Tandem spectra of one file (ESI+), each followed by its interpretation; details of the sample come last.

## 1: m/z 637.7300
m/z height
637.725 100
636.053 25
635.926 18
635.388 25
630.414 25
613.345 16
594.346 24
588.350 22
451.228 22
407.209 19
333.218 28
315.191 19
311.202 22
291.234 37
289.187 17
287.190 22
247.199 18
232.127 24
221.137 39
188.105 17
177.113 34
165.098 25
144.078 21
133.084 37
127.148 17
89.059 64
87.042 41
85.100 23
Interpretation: Small ions: 127.148 C9H19+, 89.059 C4H9O2+, 85.100 C6H13+. Retention time: 6.2 min.

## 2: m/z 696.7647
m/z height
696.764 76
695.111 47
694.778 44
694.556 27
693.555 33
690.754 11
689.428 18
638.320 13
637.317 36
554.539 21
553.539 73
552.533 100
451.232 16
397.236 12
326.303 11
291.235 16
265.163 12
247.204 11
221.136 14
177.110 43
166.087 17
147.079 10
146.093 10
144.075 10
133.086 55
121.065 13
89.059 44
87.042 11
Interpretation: Small ions: 144.075 C5H10N3O2+, 133.086 C6H13O3+, 121.065 C8H9O+, 89.059 C4H9O2+. Retention time: 6.2 min.

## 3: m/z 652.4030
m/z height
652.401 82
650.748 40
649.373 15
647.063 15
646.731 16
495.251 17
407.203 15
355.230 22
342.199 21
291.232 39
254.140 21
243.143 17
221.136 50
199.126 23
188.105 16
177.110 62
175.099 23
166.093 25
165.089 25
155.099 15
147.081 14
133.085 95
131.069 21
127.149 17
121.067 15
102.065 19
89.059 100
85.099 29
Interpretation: Small ions: 102.065 C3H8N3O+, 89.059 C4H9O2+. Retention time: 6.2 min.

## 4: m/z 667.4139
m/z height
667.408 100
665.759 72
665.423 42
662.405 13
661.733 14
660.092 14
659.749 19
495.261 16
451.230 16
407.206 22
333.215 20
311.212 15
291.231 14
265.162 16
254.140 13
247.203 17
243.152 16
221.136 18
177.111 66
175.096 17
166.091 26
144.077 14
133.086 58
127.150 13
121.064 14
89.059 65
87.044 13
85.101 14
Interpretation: Small ions: 133.086 C6H13O3+, 89.059 C4H9O2+, 87.044 C4H7O2+, 85.101 C6H13+. Retention time: 6.2 min.

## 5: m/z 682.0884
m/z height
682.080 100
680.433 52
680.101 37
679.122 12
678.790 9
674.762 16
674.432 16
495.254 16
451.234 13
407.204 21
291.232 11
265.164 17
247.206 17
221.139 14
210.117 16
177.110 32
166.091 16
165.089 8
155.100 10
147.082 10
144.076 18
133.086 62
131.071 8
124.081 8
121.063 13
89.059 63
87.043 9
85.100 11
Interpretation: Small ions: 144.076 C5H10N3O2+, 89.059 C4H9O2+, 87.043 C4H7O2+, 85.100 C6H13+. Retention time: 6.2 min.

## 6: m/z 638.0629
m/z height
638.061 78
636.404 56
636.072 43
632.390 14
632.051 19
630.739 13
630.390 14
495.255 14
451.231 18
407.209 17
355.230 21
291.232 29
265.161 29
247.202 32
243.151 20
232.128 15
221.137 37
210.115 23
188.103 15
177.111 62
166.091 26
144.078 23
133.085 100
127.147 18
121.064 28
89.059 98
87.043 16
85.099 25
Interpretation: Small ions: 127.147 C9H19+, 89.059 C4H9O2+, 87.043 C4H7O2+. Retention time: 6.2 min.

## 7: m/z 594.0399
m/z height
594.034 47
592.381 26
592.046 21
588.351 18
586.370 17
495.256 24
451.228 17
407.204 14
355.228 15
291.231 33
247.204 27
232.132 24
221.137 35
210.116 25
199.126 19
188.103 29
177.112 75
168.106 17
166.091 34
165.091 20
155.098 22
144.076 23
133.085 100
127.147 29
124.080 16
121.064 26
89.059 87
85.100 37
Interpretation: Small ions: 127.147 C9H19+, 89.059 C4H9O2+. Retention time: 6.2 min.

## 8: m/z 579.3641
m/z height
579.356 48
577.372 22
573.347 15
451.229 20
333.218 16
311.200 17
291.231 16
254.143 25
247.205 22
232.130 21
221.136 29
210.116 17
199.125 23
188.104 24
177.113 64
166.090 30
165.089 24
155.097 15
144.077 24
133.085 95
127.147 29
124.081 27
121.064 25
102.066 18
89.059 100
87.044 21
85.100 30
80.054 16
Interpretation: Small ions: 127.147 C9H19+, 89.059 C4H9O2+, 87.044 C4H7O2+. Retention time: 6.2 min.

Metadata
Sample origin: Homo sapiens
Acquired on: maXis
Study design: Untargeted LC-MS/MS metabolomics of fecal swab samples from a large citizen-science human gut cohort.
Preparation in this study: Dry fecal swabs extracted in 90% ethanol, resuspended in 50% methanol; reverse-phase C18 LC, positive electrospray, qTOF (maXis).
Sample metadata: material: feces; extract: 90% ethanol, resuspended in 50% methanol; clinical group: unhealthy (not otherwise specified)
Title: AmericanGut3K dataset
